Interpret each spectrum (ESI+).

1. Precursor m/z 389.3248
109.1001 4
151.0985 2
214.1195 3
226.0559 2
237.2121 3
283.2614 100 C18H35O2+ loss of C4H10O3
284.2673 31
285.2639 3
296.3229 3
353.3573 4
387.2794 3
389.3282 3 C22H45O5+ (precursor)
Assignment: [M+H]+ of C22H44O5; a weak lead is 2-[2-(2-hydroxyethoxy)ethoxy]ethyl hexadecanoate, CCCCCCCCCCCCCCCC(=O)OCCOCCOCCO or something close to it. A better scan would help confirm this. Elutes at 7.7 min.
Candidates for C22H44O5 [M+H]+, with the chance of each: 2-[2-(2-hydroxyethoxy)ethoxy]ethyl hexadecanoate, CCCCCCCCCCCCCCCC(=O)OCCOCCOCCO: 63%; something else: 37%

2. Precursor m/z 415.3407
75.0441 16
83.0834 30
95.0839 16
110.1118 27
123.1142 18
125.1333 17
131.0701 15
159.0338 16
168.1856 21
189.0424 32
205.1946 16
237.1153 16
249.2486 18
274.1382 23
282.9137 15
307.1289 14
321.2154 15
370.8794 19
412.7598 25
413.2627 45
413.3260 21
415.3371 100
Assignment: Ion formula C24H47O5+; adduct and structure open. This ion alone may not settle the call. Much of the strong signal is not assigned to this ion. Elutes at 7.4 min.

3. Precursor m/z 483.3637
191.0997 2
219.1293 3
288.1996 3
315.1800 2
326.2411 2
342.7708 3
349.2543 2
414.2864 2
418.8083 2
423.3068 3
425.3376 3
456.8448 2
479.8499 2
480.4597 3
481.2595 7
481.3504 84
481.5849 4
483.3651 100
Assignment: Ion formula probably C26H52NaO6+. This ion alone may not settle the call. Elutes at 8.0 min.

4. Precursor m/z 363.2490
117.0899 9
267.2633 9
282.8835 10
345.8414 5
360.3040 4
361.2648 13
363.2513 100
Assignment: Ion formula probably C22H35O4+. A better scan would help confirm this. Elutes at 8.0 min.

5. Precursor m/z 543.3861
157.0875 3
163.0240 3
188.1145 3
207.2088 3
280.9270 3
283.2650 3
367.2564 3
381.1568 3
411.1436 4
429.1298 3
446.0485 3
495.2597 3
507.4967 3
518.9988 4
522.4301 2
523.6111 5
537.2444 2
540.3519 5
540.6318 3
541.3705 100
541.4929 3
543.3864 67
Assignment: Ion formula C28H56NaO8+; adduct and structure open. This ion alone may not settle the call. Elutes at 7.7 min.

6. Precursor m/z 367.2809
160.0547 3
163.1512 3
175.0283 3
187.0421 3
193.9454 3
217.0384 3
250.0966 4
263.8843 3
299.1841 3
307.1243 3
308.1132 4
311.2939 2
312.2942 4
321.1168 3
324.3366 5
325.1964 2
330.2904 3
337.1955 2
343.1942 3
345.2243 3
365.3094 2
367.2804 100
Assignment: Ion formula probably C20H40NaO4+. This ion alone may not settle the call. Elutes at 7.4 min.

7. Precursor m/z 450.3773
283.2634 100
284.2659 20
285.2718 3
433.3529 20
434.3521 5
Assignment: Ion formula C24H52NO6+; adduct and structure open. Much of the strong signal is not assigned to this ion. Elutes at 7.6 min.

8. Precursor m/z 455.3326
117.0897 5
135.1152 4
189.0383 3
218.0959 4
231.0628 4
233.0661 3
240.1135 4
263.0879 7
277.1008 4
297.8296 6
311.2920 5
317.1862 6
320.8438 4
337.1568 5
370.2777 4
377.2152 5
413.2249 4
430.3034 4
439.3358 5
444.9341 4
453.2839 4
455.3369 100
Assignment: Ion formula C24H48NaO6+; adduct and structure open. This ion alone may not settle the call. Elutes at 7.4 min.

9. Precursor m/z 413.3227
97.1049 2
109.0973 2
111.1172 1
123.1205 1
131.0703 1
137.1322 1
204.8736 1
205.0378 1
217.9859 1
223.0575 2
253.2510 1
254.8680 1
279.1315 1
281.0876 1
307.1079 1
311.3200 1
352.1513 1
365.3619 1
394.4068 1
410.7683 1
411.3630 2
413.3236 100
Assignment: Ion formula C22H46NaO5+; adduct and structure open. This ion alone may not settle the call. Elutes at 7.4 min.

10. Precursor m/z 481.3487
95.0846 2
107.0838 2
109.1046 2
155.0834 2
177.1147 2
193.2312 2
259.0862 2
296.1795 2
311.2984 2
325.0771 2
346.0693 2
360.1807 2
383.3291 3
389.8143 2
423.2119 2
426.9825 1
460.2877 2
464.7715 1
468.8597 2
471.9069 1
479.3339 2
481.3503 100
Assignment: Ion formula C26H50NaO6+; adduct and structure open. This ion alone may not settle the call. Elutes at 7.8 min.

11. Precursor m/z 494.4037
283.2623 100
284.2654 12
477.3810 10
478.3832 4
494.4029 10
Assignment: Ion formula C26H56NO7+; adduct and structure open. Much of the strong signal is not assigned to this ion. Elutes at 7.6 min.

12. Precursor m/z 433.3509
75.0453 3
95.0855 10 C7H11+
97.1021 3
109.1004 3
123.1190 5
131.0700 12 C6H11O3+
137.1325 4
165.1584 3
175.0271 2
217.0893 3
249.2563 7
267.2696 3
292.1374 3
309.6729 3
341.3048 69 C21H41O3+ loss of C3H8O3
342.3082 24
367.2856 4 C22H39O4+ loss of C2H10O2
368.8685 4
415.3429 100 C24H47O5+ loss of H2O
416.3460 36
417.3550 3
431.2612 4
Assignment: [M+H]+ of C24H48O6; a weak lead is 3-(2,3-Dihydroxypropoxy)-2-hydroxypropyl stearate, CCCCCCCCCCCCCCCCCC(=O)OCC(O)COCC(O)CO or something close to it. Class: Glycerolipids. Elutes at 7.4 min.
Candidates for C24H48O6 [M+H]+, with the chance of each: 3-(2,3-Dihydroxypropoxy)-2-hydroxypropyl stearate, CCCCCCCCCCCCCCCCCC(=O)OCC(O)COCC(O)CO: 34%; CC(C)CCCCCCCCCCCCCCC(=O)OCC(O)COCC(O)CO: 11%; [2-(2,3-dihydroxypropoxy)-3-hydroxypropyl] octadecanoate, CCCCCCCCCCCCCCCCCC(=O)OCC(CO)OCC(O)CO: 3%; something else: 52%

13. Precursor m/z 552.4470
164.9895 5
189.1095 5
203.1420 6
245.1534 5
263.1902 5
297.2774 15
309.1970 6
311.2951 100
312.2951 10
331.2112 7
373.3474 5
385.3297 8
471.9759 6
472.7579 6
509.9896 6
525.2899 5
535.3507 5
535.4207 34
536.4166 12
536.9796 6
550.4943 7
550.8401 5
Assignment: Ion formula C29H62NO8+; adduct and structure open. This ion alone may not settle the call. Elutes at 7.9 min.

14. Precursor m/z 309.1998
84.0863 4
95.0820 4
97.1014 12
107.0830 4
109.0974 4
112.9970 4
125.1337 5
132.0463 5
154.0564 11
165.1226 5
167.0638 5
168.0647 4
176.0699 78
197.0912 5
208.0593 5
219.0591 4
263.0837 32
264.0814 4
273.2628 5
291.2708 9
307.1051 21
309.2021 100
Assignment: By mass alone: 125.1337 C9H17+, 97.1014 C7H13+. No confident formula. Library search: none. Elutes at 7.9 min.

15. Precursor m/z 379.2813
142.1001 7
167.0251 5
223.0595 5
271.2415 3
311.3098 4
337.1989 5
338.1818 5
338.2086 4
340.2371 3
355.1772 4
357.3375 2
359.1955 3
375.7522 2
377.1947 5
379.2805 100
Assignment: Ion formula C21H40NaO4+; adduct and structure open. This ion alone may not settle the call. Elutes at 7.4 min.

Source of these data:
Organism: Homo sapiens
Acquired on: maXis
Method: C18 reverse phase, ESI positive, maXis
Clinical group: healthy
Material: facial skin swab
Extract: ethanol-water 1:1
Title: Shiseido skin samples
